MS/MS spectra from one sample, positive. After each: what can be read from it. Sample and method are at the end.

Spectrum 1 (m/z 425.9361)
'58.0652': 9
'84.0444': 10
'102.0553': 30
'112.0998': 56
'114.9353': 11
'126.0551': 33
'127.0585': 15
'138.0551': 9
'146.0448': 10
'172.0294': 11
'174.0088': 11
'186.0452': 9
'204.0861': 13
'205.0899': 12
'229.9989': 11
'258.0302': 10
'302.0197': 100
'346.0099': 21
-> Likely iron adduct ion: FeC14H10O10S+. Observed at 1.0 min.

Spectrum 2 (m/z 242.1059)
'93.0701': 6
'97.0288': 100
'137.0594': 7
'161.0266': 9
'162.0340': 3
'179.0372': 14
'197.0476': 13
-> Neutral losses: C2H7N to 197.0476. Formula candidates: C8H20NO5S+, score 0.83. If right, neutral C8H19NO5S, [M+H]+. Assuming C8H20NO5S+: assigned ions: 197.0476 C6H13O5S+, 179.0372 C6H11O4S+, 161.0266 C6H9O3S+, 137.0594 C8H9O2+, 97.0288 C5H5O2+, 93.0701 C7H9+. Observed at 1.0 min.

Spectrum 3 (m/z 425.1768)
'84.0445': 24 [C4H6NO+]
'126.0550': 100 [C6H8NO2+]
'138.0549': 32 [C7H8NO2+]
'144.0657': 5 [C6H10NO3+]
'168.0655': 12 [C8H10NO3+]
'186.0759': 15 [C8H12NO4+]
'204.0867': 56 [C8H14NO5+]
'222.0974': 3
-> Tentatively NAGOS-2, CC(=O)NC1C(O)OC(CO)C(OC2OC(CO)C(O)C(O)C2NC(C)=O)C1O or a related isomer (C16H28N2O11, [M+H]+). Class: Organooxygen compounds. Observed at 1.1 min.
Possible structures for C16H28N2O11 [M+H]+ (probability): NAGOS-2, CC(=O)NC1C(O)OC(CO)C(OC2OC(CO)C(O)C(O)C2NC(C)=O)C1O, p=0.35 | GlcpNAc-(1->3)-GalpNAc, CC(=O)NC1C(OC2C(O)C(CO)OC(O)C2NC(C)=O)OC(CO)C(O)C1O, p=0.20 | CC(=O)NC1C(O)OC(COC2OC(CO)C(O)C(O)C2NC(C)=O)C(O)C1O, p=0.05 | alpha-GalpNAc-(1->3)-GalfNAc, CC(=O)NC1C(OC2C(NC(C)=O)C(O)OC2C(O)CO)OC(CO)C(O)C1O, p=0.04 | something else, p=0.36

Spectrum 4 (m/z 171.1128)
'55.0545': 3 [C4H7+]
'58.0653': 41 [C3H8N+]
'72.0444': 1
'72.0807': 3 [C4H10N+ loss of C4H5NO2]
'79.0543': 1
'82.0652': 2 [C5H8N+ loss of C3H7NO2]
'85.0761': 14 [C4H9N2+ loss of C4H6O2]
'87.0442': 4 [C4H7O2+ loss of C4H8N2]
'89.0711': 1
'96.0809': 7 [C6H10N+ loss of C2H5NO2]
'96.9779': 2
'113.1075': 4 [C6H13N2+ loss of C2H2O2]
'114.0915': 3 [C6H12NO+ loss of C2H3NO]
'125.0598': 1
'153.0653': 3
'153.1385': 4
'154.1225': 9
'171.1127': 100 [C8H15N2O2+ precursor]
-> Ion C8H15N2O2+, likely [M+H]+ of C8H14N2O2; structure open. Observed at 1.1 min.

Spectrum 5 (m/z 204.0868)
'69.0698': 12 [C5H9+]
'84.0446': 17 [C4H6NO+]
'86.0966': 8 [C5H12N+]
'87.0999': 9
'97.0651': 34 [C6H9O+]
'98.0604': 11 [C5H8NO+]
'126.0550': 44 [C6H8NO2+ loss of C2H6O3]
'133.1053': 11
'138.0549': 87 [C7H8NO2+ loss of CH6O3]
'140.0704': 45 [C7H10NO2+ loss of CH2O2 + H2O]
'141.0545': 15 [C7H9O3+ loss of CH5NO2]
'144.0655': 28 [C6H10NO3+ loss of C2H4O2]
'146.0729': 28
'168.0654': 100 [C8H10NO3+ loss of 2 H2O]
'169.0495': 78 [C8H9O4+ loss of H2O + NH3]
'186.0758': 27 [C8H12NO4+ loss of H2O]
'186.0912': 11
'187.0600': 23 [C8H11O5+ loss of NH3]
-> Ion C8H14NO5+, likely [M+H]+ of C8H13NO5; structure open. Observed at 1.2 min.

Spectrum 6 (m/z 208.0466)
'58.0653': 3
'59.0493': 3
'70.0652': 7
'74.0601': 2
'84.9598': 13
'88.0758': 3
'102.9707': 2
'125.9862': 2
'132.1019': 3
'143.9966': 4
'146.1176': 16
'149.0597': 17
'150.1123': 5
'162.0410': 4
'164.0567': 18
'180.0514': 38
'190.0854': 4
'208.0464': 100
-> Ion C7H6N5O3+, likely [M+H]+ of C7H5N5O3; structure open. Observed at 1.2 min.

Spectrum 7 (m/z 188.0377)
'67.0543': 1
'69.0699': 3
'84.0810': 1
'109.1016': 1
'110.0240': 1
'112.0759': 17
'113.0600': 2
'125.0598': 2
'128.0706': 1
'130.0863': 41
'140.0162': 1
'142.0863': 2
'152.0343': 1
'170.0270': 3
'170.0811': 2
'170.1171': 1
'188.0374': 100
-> Best ion formula, uncertain: C7H10NO3S+. This spectrum alone may not be enough to confirm it. Observed at 1.3 min.

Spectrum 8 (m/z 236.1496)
'58.0654': 64 [C3H8N+]
'95.0860': 41 [C7H11+]
'97.0651': 100 [C6H9O+]
'109.0650': 25 [C7H9O+]
'109.1013': 23 [C8H13+]
'127.0753': 27 [C7H11O2+]
'133.0649': 75 [C9H9O+]
'137.0593': 26 [C8H9O2+ loss of C2H13NO3]
'137.0961': 36 [C9H13O+ loss of CH9NO4]
'149.0598': 79
'155.0704': 41 [C8H11O3+ loss of C2H11NO2]
'155.1069': 90 [C9H15O2+ loss of CH7NO3]
'165.0906': 63 [C10H13O2+ loss of H9NO3]
'177.0546': 91
'183.1011': 73 [C10H15O3+ loss of 2 H2O + NH3]
'192.1378': 74
'201.0755': 37
'201.1115': 59 [C10H17O4+ loss of H2O + NH3]
-> Best ion formula, uncertain: C10H22NO5+. Observed at 2.3 min.

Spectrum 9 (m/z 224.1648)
'58.0654': 28 [C3H8N+]
'60.0810': 14 [C3H10N+]
'79.0543': 16 [C6H7+]
'91.0544': 9 [C7H7+]
'93.0702': 55 [C7H9+]
'100.0872': 6
'113.9639': 27
'119.0493': 14 [C8H7O+]
'121.0649': 42 [C8H9O+]
'131.9742': 8
'141.9587': 27
'155.9748': 6
'159.9692': 31
'165.0546': 100
'166.1226': 23 [C10H16NO+ loss of C3H6O]
'200.9720': 7
'206.0815': 5
'224.1630': 83 [C13H22NO2+ precursor]
-> Best ion formula, uncertain: C13H22NO2+. Another ion of the same compound would help confirm this. Observed at 2.4 min.

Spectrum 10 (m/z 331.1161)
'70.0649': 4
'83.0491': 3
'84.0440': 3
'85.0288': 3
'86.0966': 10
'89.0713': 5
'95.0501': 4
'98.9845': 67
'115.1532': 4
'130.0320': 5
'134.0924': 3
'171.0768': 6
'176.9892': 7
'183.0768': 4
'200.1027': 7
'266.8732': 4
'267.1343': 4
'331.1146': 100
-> By mass alone: 171.0768 C7H11N2O3+, 89.0713 C3H9N2O+, 86.0966 C5H12N+, 70.0649 C4H8N+. Observed at 2.4 min.

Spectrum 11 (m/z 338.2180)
'57.0337': 8 [C3H5O+]
'75.0442': 5 [C3H7O2+]
'85.0286': 11 [C4H5O2+]
'97.0650': 23 [C6H9O+]
'99.0443': 6 [C5H7O2+]
'115.0756': 100 [C6H11O2+]
'120.0810': 27 [C8H10N+]
'136.0617': 84
'161.0813': 5 [C7H13O4+]
'175.0972': 12 [C8H15O4+]
'191.1178': 12
'219.1137': 5
'221.0788': 5
'233.0563': 32
'239.1487': 5 [C10H23O6+ loss of C5H9NO]
'261.0508': 14
'279.0613': 10
'297.0719': 13
-> Best ion formula, uncertain: C15H32NO7+. This scan alone may not settle the call. Observed at 2.5 min.
Possible structures for C15H28O7 [M+NH4]+ (probability): 1,3-bis[(2,2-dimethyl-1,3-dioxolan-4-yl)methoxy]propan-2-ol, CC1(C)OCC(COCC(O)COCC2COC(C)(C)O2)O1, p=0.07 | 1,3-bis[(2,2-dimethyl-1,3-dioxan-5-yl)oxy]propan-2-ol, CC1(C)OCC(OCC(O)COC2COC(C)(C)OC2)CO1, p=0.06 | COCC(=O)CCCOCCOCCOCCOCC(C)=O, p=0.03 | something else, p=0.84

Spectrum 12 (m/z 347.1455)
'84.0444': 2
'86.0965': 2
'88.0395': 9 [C3H6NO2+]
'96.0446': 4
'98.0603': 6 [C5H8NO+]
'113.0600': 13 [C6H9O2+]
'116.0709': 3
'120.0656': 5 [C4H10NO3+]
'126.0550': 16 [C6H8NO2+]
'127.0391': 2
'138.0549': 100 [C7H8NO2+]
'144.0656': 17 [C6H10NO3+]
'162.0757': 6 [C6H12NO4+]
'168.0655': 29 [C8H10NO3+]
'186.0760': 17 [C8H12NO4+]
'228.0865': 2
'311.1236': 3
'347.1460': 4 [C14H23N2O8+ precursor]
-> [M+H-H2O]+ of C14H24N2O9; best candidate, uncertain: (NAM)-A, CC(=O)NC1C(O)OC(CO)C(O)C1OC(C)C(=O)NC(C)C(=O)O. Class: Organooxygen compounds. Observed at 2.7 min.
Possible structures for C14H24N2O9 [M+H-H2O]+ (probability): (NAM)-A, CC(=O)NC1C(O)OC(CO)C(O)C1OC(C)C(=O)NC(C)C(=O)O, p=0.50 | something else, p=0.50

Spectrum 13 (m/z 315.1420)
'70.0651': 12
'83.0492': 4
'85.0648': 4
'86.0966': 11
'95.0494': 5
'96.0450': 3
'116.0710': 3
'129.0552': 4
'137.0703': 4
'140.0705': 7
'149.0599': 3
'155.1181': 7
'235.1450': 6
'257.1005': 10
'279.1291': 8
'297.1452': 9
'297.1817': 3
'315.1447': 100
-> By mass alone: 155.1181 C8H15N2O+, 129.0552 C6H9O3+, 116.0710 C5H10NO2+, 96.0450 C5H6NO+, 95.0494 C6H7O+, 86.0966 C5H12N+, 85.0648 C5H9O+, 83.0492 C5H7O+, 70.0651 C4H8N+. Possible markers: 86.0966 (leucine or isoleucine immonium), 70.0651 (proline immonium). Observed at 2.7 min.

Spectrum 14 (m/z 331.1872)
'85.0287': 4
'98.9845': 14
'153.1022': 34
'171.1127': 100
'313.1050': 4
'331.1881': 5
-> Formula candidates: C15H27N2O6+, score 0.48. Observed at 2.7 min.

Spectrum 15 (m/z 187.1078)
'81.0700': 26 [C6H9+]
'83.0492': 12 [C5H7O+]
'85.0649': 8 [C5H9O+]
'95.0858': 11 [C7H11+ loss of CH4N2O3]
'97.0652': 7 [C6H9O+ loss of C2H6N2O2]
'98.0603': 9 [C5H8NO+ loss of C3H7NO2]
'99.0808': 9 [C6H11O+ loss of C2H4N2O2]
'109.0650': 28 [C7H9O+ loss of CH6N2O2]
'111.0443': 14 [C6H7O2+ loss of C2H8N2O]
'119.9753': 8
'123.0805': 18
'126.0914': 50 [C7H12NO+ loss of CH3NO2]
'127.0756': 11 [C7H11O2+ loss of CH4N2O]
'129.0546': 43 [C6H9O3+ loss of C2H6N2]
'141.0912': 24
'151.0753': 8
'169.0973': 100 [C8H13N2O2+ loss of H2O]
'187.1080': 22 [C8H15N2O3+ precursor]
-> Tentatively 3-(2-oxopyrrolidin-1-yl)propylcarbamic acid, O=C(O)NCCCN1CCCC1=O or a related isomer (C8H14N2O3, [M+H]+). Observed at 2.8 min.
Possible structures for C8H14N2O3 [M+H]+ (probability): 3-(2-oxopyrrolidin-1-yl)propylcarbamic acid, O=C(O)NCCCN1CCCC1=O, p=0.36 | something else, p=0.64

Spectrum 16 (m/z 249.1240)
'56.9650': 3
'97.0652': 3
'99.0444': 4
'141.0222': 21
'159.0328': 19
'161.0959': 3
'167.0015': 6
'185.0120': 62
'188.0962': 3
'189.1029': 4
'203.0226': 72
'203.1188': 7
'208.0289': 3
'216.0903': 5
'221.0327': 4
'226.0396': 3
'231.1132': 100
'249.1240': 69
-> Best ion formula, uncertain: C13H17N2O3+. Observed at 2.8 min.

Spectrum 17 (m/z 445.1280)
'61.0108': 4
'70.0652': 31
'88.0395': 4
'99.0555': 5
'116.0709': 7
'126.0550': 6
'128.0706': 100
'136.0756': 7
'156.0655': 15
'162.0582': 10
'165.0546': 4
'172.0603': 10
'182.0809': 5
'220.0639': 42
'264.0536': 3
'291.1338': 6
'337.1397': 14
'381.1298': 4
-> Formula candidates: C18H25N2O9S+, score 0.54. If right, neutral C18H24N2O9S, [M+H]+. Assuming C18H25N2O9S+: assigned ions: 337.1397 C16H21N2O6+, 291.1338 C15H19N2O4+, 220.0639 C8H14NO4S+, 182.0809 C9H12NO3+, 172.0603 C7H10NO4+, 162.0582 C6H12NO2S+, 156.0655 C7H10NO3+, 136.0756 C8H10NO+, 128.0706 C6H10NO2+, 126.0550 C6H8NO2+, 116.0709 C5H10NO2+, 99.0555 C4H7N2O+, 88.0395 C3H6NO2+, 70.0652 C4H8N+. Observed at 2.8 min.

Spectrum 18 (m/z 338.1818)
'74.0602': 27 [C3H8NO+]
'75.0442': 100 [C3H7O2+]
'85.0286': 30 [C4H5O2+]
'97.0649': 16 [C6H9O+]
'100.0760': 37 [C5H10NO+]
'101.0601': 18 [C5H9O2+]
'110.0606': 16 [C6H8NO+]
'111.0445': 16 [C6H7O2+]
'115.0755': 21 [C6H11O2+]
'120.0809': 64 [C8H10N+]
'127.0867': 17
'136.0614': 22 [C4H10NO4+]
'145.0973': 60
'157.0861': 15 [C8H13O3+]
'166.0861': 63 [C9H12NO2+]
'173.0921': 64
'267.1331': 15
'320.1881': 19
-> Best ion formula, uncertain: C14H28NO8+. Another ion of the same compound would help confirm this. Observed at 2.8 min.

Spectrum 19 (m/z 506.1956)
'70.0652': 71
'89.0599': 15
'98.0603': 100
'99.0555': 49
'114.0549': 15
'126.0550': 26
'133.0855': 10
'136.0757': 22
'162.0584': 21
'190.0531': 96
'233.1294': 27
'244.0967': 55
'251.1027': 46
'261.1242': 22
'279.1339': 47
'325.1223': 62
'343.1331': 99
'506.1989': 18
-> By mass alone: 126.0550 C6H8NO2+, 114.0549 C5H8NO2+, 99.0555 C4H7N2O+, 98.0603 C5H8NO+, 89.0599 C4H9O2+, 70.0652 C4H8N+. Possible markers: 89.0599 (polyethylene glycol unit), 70.0652 (proline immonium). Observed at 2.8 min.

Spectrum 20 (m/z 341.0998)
'70.0648': 4
'95.0490': 3
'99.0443': 2
'108.0554': 5 [C5H6N3+]
'115.0862': 3
'120.0445': 16 [C7H6NO+]
'123.0806': 3
'129.0540': 3
'154.0857': 3
'166.0719': 3
'176.0565': 57 [C7H6N5O+]
'194.0662': 2
'267.0982': 6 [C13H11N6O+ loss of C2H2O3]
'269.1158': 6 [C13H13N6O+ loss of C2O3]
'295.0940': 43 [C14H11N6O2+ loss of CH2O2]
'299.0858': 5
'313.1045': 100 [C14H13N6O3+ loss of CO]
'341.0971': 46 [C15H13N6O4+ precursor]
-> [M+H]+ of C15H12N6O4; best candidate, uncertain: Nc1nc2ncc(CN(C=O)c3ccc(C(=O)O)cc3)nc2c(=O)[nH]1. Observed at 2.9 min.
Possible structures for C15H12N6O4 [M+H]+ (probability): Nc1nc2ncc(CN(C=O)c3ccc(C(=O)O)cc3)nc2c(=O)[nH]1, p=0.54 | Nc1nc2ncc(CNc3ccc(C(=O)C(=O)O)cc3)nc2c(=O)[nH]1, p=0.05 | something else, p=0.41

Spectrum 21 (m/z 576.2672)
'70.0652': 56 [C4H8N+]
'89.0597': 4 [C4H9O2+]
'98.0604': 2
'120.0810': 9 [C8H10N+]
'126.0553': 5 [C6H8NO2+]
'133.0858': 3
'184.0907': 3
'195.1132': 4 [C10H15N2O2+]
'196.0607': 3
'217.1184': 50 [C9H17N2O4+]
'263.1027': 2
'296.1612': 3
'314.1713': 100 [C14H24N3O5+]
'360.1566': 3
-> Best ion formula, uncertain: C27H38N5O9+. Observed at 2.9 min.

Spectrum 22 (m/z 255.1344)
'69.0700': 5 [C5H9+]
'95.0495': 6 [C6H7O+]
'97.0651': 7 [C6H9O+]
'109.0651': 7 [C7H9O+]
'113.0712': 8 [C5H9N2O+]
'123.0803': 5 [C8H11O+]
'125.0601': 5 [C7H9O2+]
'125.0713': 7 [C6H9N2O+]
'135.0806': 5 [C9H11O+]
'147.0585': 8
'149.0964': 7 [C10H13O+]
'177.0900': 7
'181.0860': 4 [C10H13O3+ loss of C2H6N2O]
'191.1210': 5
'195.1020': 5 [C11H15O3+ loss of CH4N2O]
'219.1032': 5
'237.1257': 24
'255.1355': 100 [C12H19N2O4+ precursor]
-> Composition C12H19N2O4+; not identified further. This scan alone may not settle the call. Observed at 3.0 min.

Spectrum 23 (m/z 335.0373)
'55.0181': 9 [C3H3O+]
'78.9671': 4 [CH3S2+]
'84.0446': 11 [C4H6NO+]
'86.0965': 4 [C5H12N+]
'112.0395': 21 [C5H6NO2+]
'130.0499': 100 [C5H8NO3+]
'140.0163': 8 [C6H6NOS+]
'168.0112': 3
'184.0062': 9 [C7H6NO3S+]
'197.0558': 4
'208.0098': 15 [C6H10NO3S2+]
'232.0110': 4
'243.0438': 15 [C9H11N2O4S+ loss of C2H4O2S]
'271.1076': 6
'287.0334': 38 [C10H11N2O6S+ loss of CH4S]
'289.1187': 3
'299.1033': 7
'317.1144': 14
-> Ion C11H15N2O6S2+, likely [M+H]+ of C11H14N2O6S2; structure open. Observed at 3.0 min.

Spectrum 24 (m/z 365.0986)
'74.0963': 26
'147.0918': 19 [C9H11N2+]
'241.0972': 14 [C14H13N2O2+]
'257.0922': 26 [C14H13N2O3+]
'259.0715': 49 [C13H11N2O4+]
'281.1499': 72
'283.0717': 15 [C15H11N2O4+ loss of CH6O4]
'285.0875': 36 [C15H13N2O4+ loss of CH4O4]
'287.0669': 100 [C14H11N2O5+ loss of C2H6O3]
'287.1019': 17 [C15H15N2O4+ loss of CH2O4]
'301.0833': 66 [C15H13N2O5+ loss of CH2O2 + H2O]
'303.0975': 36 [C15H15N2O5+ loss of CH2O3]
'319.0953': 25
'321.1094': 16 [C15H17N2O6+ loss of CO2]
'329.0771': 18 [C16H13N2O6+ loss of 2 H2O]
'347.0865': 42 [C16H15N2O7+ loss of H2O]
'347.1246': 94
'365.0945': 58 [C16H17N2O8+ precursor]
-> Best ion formula, uncertain: C16H17N2O8+. Observed at 3.1 min.

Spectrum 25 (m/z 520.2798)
'56.0497': 7 [C3H6N+]
'86.0965': 100 [C5H12N+]
'89.0599': 11 [C4H9O2+]
'133.0862': 8 [C6H13O3+]
'143.1178': 25 [C7H15N2O+]
'145.0609': 10 [C5H9N2O3+]
'171.1124': 15 [C8H15N2O2+]
'173.0919': 28 [C7H13N2O3+]
'180.1019': 33 [C10H14NO2+]
'219.0800': 9
'237.0906': 65
'261.1270': 17
'284.1975': 16 [C14H26N3O3+]
'286.1764': 10 [C13H24N3O4+]
'350.1747': 33 [C14H28N3O5S+]
'431.2327': 12 [C19H35N4O5S+ loss of C3H7NO2]
'456.2796': 8
'520.2748': 9 [C22H42N5O7S+ precursor]
-> Ion C22H42N5O7S+, likely [M+H]+ of C22H41N5O7S; structure open. Class: Polypeptides. Observed at 3.2 min.

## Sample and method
Species named by the depositors: Cyanobacteria
Acquired on: Q Exactive
Study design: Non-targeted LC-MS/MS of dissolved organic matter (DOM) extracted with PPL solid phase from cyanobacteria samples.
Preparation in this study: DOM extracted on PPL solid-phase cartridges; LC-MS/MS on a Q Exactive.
Material: dissolved organic matter PPL extract
Extract: PPL solid phase extraction
Project: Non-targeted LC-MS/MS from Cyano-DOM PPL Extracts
